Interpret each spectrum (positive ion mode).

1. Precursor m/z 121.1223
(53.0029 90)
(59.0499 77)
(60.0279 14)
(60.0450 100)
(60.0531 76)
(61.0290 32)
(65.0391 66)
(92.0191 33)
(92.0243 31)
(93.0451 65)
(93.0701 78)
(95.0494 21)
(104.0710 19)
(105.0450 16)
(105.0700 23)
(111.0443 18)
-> Formula: undetermined. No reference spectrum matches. Eluted at 256 s.

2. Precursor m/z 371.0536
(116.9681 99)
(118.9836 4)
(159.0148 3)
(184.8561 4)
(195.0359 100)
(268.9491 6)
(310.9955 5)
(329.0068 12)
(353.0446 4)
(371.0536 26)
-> Likely metal adduct ion. Estimated probability 0.78. Eluted at 241 s.

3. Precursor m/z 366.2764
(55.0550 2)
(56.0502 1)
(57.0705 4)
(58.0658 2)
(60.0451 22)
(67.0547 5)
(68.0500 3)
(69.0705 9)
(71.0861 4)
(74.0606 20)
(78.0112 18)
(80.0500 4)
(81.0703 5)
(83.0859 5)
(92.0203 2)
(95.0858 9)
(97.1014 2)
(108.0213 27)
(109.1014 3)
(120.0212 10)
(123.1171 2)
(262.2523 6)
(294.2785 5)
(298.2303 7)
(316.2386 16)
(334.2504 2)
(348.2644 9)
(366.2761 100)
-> Best ion formula, uncertain: C19H41ClNO3+. Estimated probability 0.74. Eluted at 251 s.
Fragment ions: 55.0550 C4H7+ | 56.0502 C3H6N+ | 57.0705 C4H9+ | 58.0658 C3H8N+ | 60.0451 C2H6NO+ | 67.0547 C5H7+ | 68.0500 C4H6N+ | 69.0705 C5H9+ | 71.0861 C5H11+ | 74.0606 C3H8NO+ | 78.0112 C2H5ClN+ | 80.0500 C5H6N+ | 81.0703 C6H9+ | 83.0859 C6H11+ | 95.0858 C7H11+ | 97.1014 C7H13+ | 108.0213 C3H7ClNO+ | 109.1014 C8H13+ | 120.0212 C4H7ClNO+ | 123.1171 C9H15+ | 298.2303 C18H33ClN+ loss of CH8O3 | 334.2504 C18H37ClNO2+ loss of CH4O | 366.2761 precursor

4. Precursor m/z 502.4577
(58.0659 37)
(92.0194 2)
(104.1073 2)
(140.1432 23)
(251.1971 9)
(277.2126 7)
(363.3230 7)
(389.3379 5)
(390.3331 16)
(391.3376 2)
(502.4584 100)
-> By mass alone: 140.1432 C9H18N+, 104.1073 C5H14NO+. Formula: undetermined. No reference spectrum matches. Eluted at 233 s.

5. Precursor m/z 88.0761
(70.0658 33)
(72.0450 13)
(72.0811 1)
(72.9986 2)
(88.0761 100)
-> Ion C4H10NO+, likely [M+H]+ of C4H9NO; structure open. Estimated probability 0.83. Eluted at 242 s.
Fragment ions: 70.0658 C4H8N+ loss of H2O | 72.0450 C3H6NO+ loss of CH4 | 88.0761 precursor

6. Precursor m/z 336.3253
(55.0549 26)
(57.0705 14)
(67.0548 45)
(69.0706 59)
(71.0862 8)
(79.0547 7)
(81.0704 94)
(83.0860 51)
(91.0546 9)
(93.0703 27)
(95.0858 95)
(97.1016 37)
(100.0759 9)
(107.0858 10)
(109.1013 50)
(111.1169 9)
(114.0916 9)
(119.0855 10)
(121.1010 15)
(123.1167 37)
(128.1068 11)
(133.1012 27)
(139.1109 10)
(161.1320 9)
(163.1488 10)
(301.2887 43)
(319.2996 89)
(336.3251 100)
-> A weak lead: FA 22:2 amide, C22H41NO, [M+H]+. Estimated probability 0.91. Eluted at 243 s.
Fragment ions: 55.0549 C4H7+ | 57.0705 C4H9+ | 67.0548 C5H7+ | 69.0706 C5H9+ | 71.0862 C5H11+ | 79.0547 C6H7+ | 81.0704 C6H9+ | 83.0860 C6H11+ | 91.0546 C7H7+ | 93.0703 C7H9+ | 95.0858 C7H11+ | 97.1016 C7H13+ | 100.0759 C5H10NO+ | 107.0858 C8H11+ | 109.1013 C8H13+ | 111.1169 C8H15+ | 114.0916 C6H12NO+ | 119.0855 C9H11+ | 121.1010 C9H13+ | 123.1167 C9H15+ | 128.1068 C7H14NO+ | 133.1012 C10H13+ | 161.1320 C12H17+ | 163.1488 C12H19+ | 301.2887 C22H37+ loss of H2O + NH3 | 319.2996 C22H39O+ loss of NH3 | 336.3251 precursor

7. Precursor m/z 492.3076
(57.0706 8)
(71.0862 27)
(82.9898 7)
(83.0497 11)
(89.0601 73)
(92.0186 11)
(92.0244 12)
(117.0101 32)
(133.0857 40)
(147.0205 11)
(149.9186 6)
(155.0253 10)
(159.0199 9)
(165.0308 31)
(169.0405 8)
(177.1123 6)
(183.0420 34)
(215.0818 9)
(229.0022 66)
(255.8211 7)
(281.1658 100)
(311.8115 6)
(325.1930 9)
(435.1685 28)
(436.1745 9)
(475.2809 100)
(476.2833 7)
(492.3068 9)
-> By mass alone: 92.0244 C4H2N3+, 89.0601 C4H9O2+, 83.0497 C5H7O+, 71.0862 C5H11+, 57.0706 C4H9+. Formula: undetermined. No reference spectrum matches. Eluted at 232 s.

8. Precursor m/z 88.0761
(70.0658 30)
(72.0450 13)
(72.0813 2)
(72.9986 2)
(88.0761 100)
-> Ion C4H10NO+, likely [M+H]+ of C4H9NO; structure open. Estimated probability 0.83. Eluted at 257 s.
Fragment ions: 70.0658 C4H8N+ loss of H2O | 72.0450 C3H6NO+ loss of CH4 | 88.0761 precursor

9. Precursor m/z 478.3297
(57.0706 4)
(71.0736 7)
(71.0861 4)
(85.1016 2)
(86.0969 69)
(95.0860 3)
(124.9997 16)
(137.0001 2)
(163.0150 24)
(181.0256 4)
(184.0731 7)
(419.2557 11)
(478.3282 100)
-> Probably LPC 16:0, C24H50NO7P, as [M+H-H2O]+. Estimated probability 0.82. Eluted at 231 s.
Fragment ions: 57.0706 C4H9+ | 71.0861 C5H11+ | 86.0969 C5H12N+ | 95.0860 C7H11+ | 124.9997 C2H6O4P+ | 163.0150 C5H8O4P+ | 181.0256 C5H10O5P+ | 184.0731 C5H15NO4P+ | 419.2557 C21H40O6P+ loss of C3H9N | 478.3282 precursor

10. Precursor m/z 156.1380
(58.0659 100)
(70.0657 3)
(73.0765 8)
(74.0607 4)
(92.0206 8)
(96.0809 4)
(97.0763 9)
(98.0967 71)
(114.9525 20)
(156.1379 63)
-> [M+H]+ of C9H17NO; best candidate, uncertain: Triacetonamine, CC1(C)CC(=O)CC(C)(C)N1. Estimated probability 0.66. Eluted at 257 s.
Possible structures for C9H17NO [M+H]+ (probability): Triacetonamine, CC1(C)CC(=O)CC(C)(C)N1: 66% | something else: 34%
Fragment ions: 58.0659 C3H8N+ loss of C6H10O | 98.0967 C6H12N+ loss of C3H6O | 156.1379 precursor

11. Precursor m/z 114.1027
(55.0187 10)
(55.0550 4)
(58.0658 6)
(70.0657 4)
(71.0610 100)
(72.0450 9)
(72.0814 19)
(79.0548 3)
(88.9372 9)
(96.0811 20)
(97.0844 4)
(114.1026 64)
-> Ion C5H12N3+, likely [M+H]+ of C5H11N3; structure open. Estimated probability 0.72. Eluted at 258 s.
Fragment ions: 55.0550 C4H7+ loss of CH5N3 | 58.0658 C3H8N+ loss of C2H4N2 | 71.0610 C3H7N2+ loss of C2H5N | 72.0814 C4H10N+ loss of CH2N2 | 114.1026 precursor

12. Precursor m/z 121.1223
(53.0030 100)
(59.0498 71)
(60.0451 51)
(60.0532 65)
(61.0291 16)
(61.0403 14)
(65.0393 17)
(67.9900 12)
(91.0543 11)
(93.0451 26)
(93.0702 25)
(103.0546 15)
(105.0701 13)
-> Formula: undetermined. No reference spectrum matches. Eluted at 239 s.

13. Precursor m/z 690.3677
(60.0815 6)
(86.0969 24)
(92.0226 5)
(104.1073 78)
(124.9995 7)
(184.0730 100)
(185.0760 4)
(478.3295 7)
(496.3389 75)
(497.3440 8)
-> By mass alone: 104.1073 C5H14NO+, 86.0969 C5H12N+, 60.0815 C3H10N+. Formula: undetermined. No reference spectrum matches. Eluted at 247 s.

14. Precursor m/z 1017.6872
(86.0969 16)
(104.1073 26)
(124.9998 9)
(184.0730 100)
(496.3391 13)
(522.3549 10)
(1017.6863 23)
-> By mass alone: 104.1073 C5H14NO+, 86.0969 C5H12N+. Formula: undetermined. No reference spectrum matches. Eluted at 233 s.

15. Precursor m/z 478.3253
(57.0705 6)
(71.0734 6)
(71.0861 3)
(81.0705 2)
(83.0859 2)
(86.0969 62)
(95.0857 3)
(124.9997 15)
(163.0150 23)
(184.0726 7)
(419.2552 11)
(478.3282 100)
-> By mass alone: 86.0969 C5H12N+, 71.0861 C5H11+, 57.0705 C4H9+. Formula: undetermined. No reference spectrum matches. Eluted at 240 s.

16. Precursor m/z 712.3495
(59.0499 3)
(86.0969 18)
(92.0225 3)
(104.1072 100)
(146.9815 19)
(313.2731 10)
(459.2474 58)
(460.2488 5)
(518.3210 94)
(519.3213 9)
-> By mass alone: 104.1072 C5H14NO+, 86.0969 C5H12N+. Formula: undetermined. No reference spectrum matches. Eluted at 240 s.

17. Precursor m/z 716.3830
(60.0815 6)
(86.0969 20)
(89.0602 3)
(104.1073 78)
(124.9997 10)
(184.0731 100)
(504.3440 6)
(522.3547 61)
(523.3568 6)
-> By mass alone: 104.1073 C5H14NO+, 86.0969 C5H12N+. Formula: undetermined. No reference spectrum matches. Eluted at 250 s.

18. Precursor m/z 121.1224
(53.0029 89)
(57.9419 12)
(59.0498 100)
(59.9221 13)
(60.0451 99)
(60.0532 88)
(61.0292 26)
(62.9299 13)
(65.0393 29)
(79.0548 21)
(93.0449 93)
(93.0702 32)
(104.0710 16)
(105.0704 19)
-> Formula: undetermined. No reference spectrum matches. Eluted at 247 s.

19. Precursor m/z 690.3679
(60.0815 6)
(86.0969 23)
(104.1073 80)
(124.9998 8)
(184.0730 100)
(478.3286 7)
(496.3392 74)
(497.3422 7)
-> By mass alone: 104.1073 C5H14NO+, 86.0969 C5H12N+. Formula: undetermined. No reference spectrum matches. Eluted at 238 s.

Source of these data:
Sample origin: Homo sapiens
Acquired on: Q-Exactive MS
Study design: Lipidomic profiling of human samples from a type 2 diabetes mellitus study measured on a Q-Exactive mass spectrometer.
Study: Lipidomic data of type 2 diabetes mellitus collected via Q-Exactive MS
